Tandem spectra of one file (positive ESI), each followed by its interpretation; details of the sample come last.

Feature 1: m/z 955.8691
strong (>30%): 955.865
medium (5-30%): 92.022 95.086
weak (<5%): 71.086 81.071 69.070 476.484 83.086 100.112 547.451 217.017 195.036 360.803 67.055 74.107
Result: Ion formula C60H116NaO6+; adduct and structure open. This ion alone may not settle the call. Observed at 20.1 min.

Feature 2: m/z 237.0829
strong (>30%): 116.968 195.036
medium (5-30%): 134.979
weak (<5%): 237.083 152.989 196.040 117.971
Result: Probably not a sample metabolite as such: calcium adduct ion, CaC8H21O3S+. Confidence 0.93. Observed at 12.6 min.

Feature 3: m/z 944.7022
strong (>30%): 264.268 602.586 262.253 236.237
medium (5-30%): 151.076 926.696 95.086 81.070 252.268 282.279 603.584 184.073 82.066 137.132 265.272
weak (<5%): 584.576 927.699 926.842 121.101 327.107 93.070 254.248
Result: Ion formula C52H98NO13+; adduct and structure open. Observed at 15.3 min.

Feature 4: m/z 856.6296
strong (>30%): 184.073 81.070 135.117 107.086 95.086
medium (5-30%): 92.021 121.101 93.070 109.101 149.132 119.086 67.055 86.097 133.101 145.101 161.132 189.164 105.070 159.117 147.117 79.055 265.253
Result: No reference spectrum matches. No formula scored well. Fragments with one fitting formula: 159.117 C12H15+, 135.117 C10H15+, 133.101 C10H13+, 121.101 C9H13+, 119.086 C9H11+, 109.101 C8H13+, 107.086 C8H11+, 105.070 C8H9+, 95.086 C7H11+, 93.070 C7H9+, 86.097 C5H12N+, 81.070 C6H9+, 79.055 C6H7+, 67.055 C5H7+. Observed at 14.8 min.

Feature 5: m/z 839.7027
strong (>30%): 184.073 [C5H15NO4P+] 195.036 116.968
medium (5-30%): 86.097 [C5H12N+] 146.982 125.000 [C2H6O4P+] 655.616
weak (<5%): 60.082 779.608 162.955 92.023 185.077 71.074 104.107 87.100 95.086 780.571 656.622 264.269
Result: Tentatively the lipid SM 44:3;O2 (C49H95N2O6P, [M+H]+). Confidence 0.70. Observed at 16.1 min.

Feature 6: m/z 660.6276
strong (>30%): 660.627 [C41H83NNaO3+ (precursor)]
medium (5-30%): 264.267 [C16H35NNa+] 265.272 292.299 [C18H39NNa+] 293.303 92.023
weak (<5%): 291.193 294.312 81.070 [C6H9+] 82.066 [C5H8N+] 95.086 [C7H11+] 69.071 [C5H9+] 195.036 71.086 [C5H11+] 642.640 266.282 57.071 [C4H9+] 323.990 164.061 286.314 83.086 [C6H11+] 85.872
Result: Tentatively the lipid Cer 41:0;O2 (C41H83NO3, [M+Na]+). This ion alone may not settle the call. Confidence 0.59. Observed at 17.1 min.

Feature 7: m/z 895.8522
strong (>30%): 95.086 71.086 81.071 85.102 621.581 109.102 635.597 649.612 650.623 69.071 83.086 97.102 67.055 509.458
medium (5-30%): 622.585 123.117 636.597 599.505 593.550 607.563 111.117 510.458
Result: Tentative composition C56H112NO6+. Observed at 19.7 min.

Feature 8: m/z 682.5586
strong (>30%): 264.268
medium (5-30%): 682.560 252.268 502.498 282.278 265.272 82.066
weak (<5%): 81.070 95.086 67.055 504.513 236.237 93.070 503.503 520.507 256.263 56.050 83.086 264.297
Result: Ion formula C40H76NO7+; adduct and structure open. Observed at 14.2 min.

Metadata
Mass spectrometer: Q-Exactive MS
Study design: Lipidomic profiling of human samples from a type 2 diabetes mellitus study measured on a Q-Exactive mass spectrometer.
Sample: run type: pooled QC
Data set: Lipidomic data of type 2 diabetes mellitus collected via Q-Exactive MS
Keywords: metabolomics
Repository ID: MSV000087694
